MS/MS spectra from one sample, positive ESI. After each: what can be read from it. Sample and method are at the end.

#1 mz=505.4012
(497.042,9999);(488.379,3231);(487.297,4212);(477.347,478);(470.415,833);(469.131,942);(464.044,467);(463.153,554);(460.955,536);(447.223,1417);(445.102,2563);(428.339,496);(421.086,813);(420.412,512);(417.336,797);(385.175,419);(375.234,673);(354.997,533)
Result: Ion formula probably C30H53N2O4+. This scan alone may not settle the call. tR 1272 s.

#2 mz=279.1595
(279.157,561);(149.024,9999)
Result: Likely formula C16H22O4 ([M+H]+, ion C16H23O4+). Class: Benzene and substituted derivatives. tR 1325 s.
Assigned peaks: 149.024 C8H5O3+ | 279.157 C16H23O4+ precursor
Possible structures for C16H22O4 [M+H]+ (probability): Diisobutyl phthalate, CC(C)COC(=O)c1ccccc1C(=O)OCC(C)C: 26% | Octyl hydrogen phthalate, CCCCCCCCOC(=O)c1ccccc1C(=O)O: 6% | Dibutyl phthalate, CCCCOC(=O)c1ccccc1C(=O)OCCCC: 5% | other: 63%

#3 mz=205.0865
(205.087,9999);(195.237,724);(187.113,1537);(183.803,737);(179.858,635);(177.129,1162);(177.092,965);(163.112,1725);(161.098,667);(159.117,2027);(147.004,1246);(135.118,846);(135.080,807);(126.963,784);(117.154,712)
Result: Ion formula probably C12H13O3+. This scan alone may not settle the call. tR 1305 s.

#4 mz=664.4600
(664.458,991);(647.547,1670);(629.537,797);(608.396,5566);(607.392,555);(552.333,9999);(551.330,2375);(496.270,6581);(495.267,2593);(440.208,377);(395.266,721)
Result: Tentatively Tris(2,4-di-tert-butylphenyl)phosphate, CC(C)(C)c1ccc(OP(=O)(Oc2ccc(C(C)(C)C)cc2C(C)(C)C)Oc2ccc(C(C)(C)C)cc2C(C)(C)C)c(C(C)(C)C)c1 (C42H63O4P, [M+H]+). The selected precursor is its M+1 isotope peak. tR 1311 s.

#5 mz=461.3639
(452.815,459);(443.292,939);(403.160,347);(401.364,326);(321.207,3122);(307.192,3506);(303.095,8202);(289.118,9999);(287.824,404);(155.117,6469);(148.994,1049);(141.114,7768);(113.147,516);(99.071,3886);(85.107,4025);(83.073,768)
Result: Ion formula probably C29H49O4+. This scan alone may not settle the call. Much of the strong signal is not assigned to this ion. tR 1278 s.

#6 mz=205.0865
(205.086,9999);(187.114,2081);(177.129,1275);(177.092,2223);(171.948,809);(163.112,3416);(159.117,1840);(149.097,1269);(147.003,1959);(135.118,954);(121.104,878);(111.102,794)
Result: Composition C12H13O3+; not identified further. This scan alone may not settle the call. tR 1295 s.

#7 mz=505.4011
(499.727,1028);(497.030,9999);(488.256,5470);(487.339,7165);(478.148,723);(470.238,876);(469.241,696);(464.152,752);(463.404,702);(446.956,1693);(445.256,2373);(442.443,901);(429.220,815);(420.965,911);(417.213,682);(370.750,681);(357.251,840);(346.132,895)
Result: Ion formula probably C30H53N2O4+. This scan alone may not settle the call. tR 1302 s.

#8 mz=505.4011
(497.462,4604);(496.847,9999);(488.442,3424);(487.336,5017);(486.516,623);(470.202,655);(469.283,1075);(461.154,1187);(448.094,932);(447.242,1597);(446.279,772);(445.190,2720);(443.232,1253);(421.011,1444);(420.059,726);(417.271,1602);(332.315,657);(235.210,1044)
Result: Ion formula probably C30H53N2O4+. This scan alone may not settle the call. tR 1291 s.

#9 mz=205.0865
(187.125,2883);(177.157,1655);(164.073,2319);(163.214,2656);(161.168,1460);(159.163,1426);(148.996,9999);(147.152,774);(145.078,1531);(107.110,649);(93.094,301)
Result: Ion formula probably C12H13O3+. This scan alone may not settle the call. Much of the strong signal is not assigned to this ion. tR 1295 s.

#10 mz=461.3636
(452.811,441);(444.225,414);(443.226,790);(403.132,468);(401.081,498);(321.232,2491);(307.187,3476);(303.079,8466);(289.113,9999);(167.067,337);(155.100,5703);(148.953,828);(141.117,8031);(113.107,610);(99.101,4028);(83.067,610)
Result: Ion formula probably C29H49O4+. This scan alone may not settle the call. Much of the strong signal is not assigned to this ion. tR 1320 s.

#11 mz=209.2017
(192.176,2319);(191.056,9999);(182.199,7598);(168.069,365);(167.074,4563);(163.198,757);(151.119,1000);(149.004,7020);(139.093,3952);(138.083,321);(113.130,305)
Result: Composition C13H25N2+; not identified further. This scan alone may not settle the call. tR 1317 s.

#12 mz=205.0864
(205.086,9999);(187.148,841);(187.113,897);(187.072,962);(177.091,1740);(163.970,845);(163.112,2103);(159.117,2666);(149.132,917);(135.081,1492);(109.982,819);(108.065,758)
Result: Ion formula probably C12H13O3+. This scan alone may not settle the call. tR 1273 s.

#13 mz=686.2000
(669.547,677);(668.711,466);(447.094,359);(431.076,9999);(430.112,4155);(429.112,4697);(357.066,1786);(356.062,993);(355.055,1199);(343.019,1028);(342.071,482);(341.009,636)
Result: Reads as siloxane background ion. This scan alone may not settle the call. tR 1297 s.

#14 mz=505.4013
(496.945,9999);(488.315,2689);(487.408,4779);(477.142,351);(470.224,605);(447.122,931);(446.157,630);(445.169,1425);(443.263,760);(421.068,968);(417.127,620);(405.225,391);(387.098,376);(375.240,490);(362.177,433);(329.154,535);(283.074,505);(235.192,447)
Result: Ion formula probably C30H53N2O4+. This scan alone may not settle the call. Much of the strong signal is not assigned to this ion. tR 1281 s.

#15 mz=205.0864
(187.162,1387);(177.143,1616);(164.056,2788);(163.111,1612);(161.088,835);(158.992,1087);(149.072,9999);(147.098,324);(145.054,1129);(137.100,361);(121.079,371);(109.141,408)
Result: Ion formula probably C12H13O3+. This scan alone may not settle the call. Much of the strong signal is not assigned to this ion. tR 1273 s.

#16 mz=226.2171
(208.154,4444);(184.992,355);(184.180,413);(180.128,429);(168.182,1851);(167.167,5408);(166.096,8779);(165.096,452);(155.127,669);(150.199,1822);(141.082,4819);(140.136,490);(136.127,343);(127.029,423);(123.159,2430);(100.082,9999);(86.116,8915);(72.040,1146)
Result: Ion formula probably C14H28NO+. This scan alone may not settle the call. tR 1321 s.

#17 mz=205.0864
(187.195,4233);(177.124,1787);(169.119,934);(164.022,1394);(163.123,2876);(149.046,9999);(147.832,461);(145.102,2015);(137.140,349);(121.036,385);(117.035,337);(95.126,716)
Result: Ion formula probably C12H13O3+. This scan alone may not settle the call. Much of the strong signal is not assigned to this ion. tR 1285 s.

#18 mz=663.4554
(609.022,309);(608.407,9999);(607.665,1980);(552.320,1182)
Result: Composition C42H64O4P+; not identified further. This scan alone may not settle the call. Much of the strong signal is not assigned to this ion. tR 1269 s.

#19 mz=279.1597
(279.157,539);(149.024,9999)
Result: Likely formula C16H22O4 ([M+H]+, ion C16H23O4+). Class: Benzene and substituted derivatives. tR 1300 s.
Assigned peaks: 149.024 C8H5O3+ | 279.157 C16H23O4+ precursor
Possible structures for C16H22O4 [M+H]+ (probability): Diisobutyl phthalate, CC(C)COC(=O)c1ccccc1C(=O)OCC(C)C: 26% | Octyl hydrogen phthalate, CCCCCCCCOC(=O)c1ccccc1C(=O)O: 5% | Dibutyl phthalate, CCCCOC(=O)c1ccccc1C(=O)OCCCC: 4% | other: 65%

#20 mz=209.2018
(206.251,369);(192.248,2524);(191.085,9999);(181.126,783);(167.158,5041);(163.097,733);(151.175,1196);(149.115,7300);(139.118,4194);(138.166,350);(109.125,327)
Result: Composition C13H25N2+; not identified further. This scan alone may not settle the call. tR 1305 s.

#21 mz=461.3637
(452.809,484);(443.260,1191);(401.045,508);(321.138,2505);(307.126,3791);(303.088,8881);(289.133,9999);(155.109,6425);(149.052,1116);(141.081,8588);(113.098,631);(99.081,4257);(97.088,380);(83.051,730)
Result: Ion formula probably C29H49O4+. This scan alone may not settle the call. Much of the strong signal is not assigned to this ion. tR 1307 s.

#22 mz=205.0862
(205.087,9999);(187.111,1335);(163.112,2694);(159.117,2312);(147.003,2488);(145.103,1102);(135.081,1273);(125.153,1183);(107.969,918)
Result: Ion formula probably C12H13O3+. This scan alone may not settle the call. tR 1329 s.

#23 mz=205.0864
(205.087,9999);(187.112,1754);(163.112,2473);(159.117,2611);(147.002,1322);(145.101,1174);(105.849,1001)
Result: Ion formula probably C12H13O3+. This scan alone may not settle the call. tR 1317 s.

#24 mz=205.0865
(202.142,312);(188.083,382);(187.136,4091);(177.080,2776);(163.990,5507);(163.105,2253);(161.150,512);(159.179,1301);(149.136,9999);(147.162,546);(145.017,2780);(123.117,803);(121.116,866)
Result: Ion formula probably C12H13O3+. This scan alone may not settle the call. Much of the strong signal is not assigned to this ion. tR 1306 s.

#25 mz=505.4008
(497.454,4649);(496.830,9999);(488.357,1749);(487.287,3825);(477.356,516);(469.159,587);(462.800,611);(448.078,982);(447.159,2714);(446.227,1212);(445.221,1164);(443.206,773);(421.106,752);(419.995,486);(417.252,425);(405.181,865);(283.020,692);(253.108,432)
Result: Ion formula probably C30H53N2O4+. This scan alone may not settle the call. Much of the strong signal is not assigned to this ion. tR 1327 s.

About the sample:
Instrument: LTQ Velos ETD
Study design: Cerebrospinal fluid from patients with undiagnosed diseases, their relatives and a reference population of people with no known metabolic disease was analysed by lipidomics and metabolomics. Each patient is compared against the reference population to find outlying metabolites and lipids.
Run type: blank
Method: LC-MS/MS lipidomics, positive mode
Title: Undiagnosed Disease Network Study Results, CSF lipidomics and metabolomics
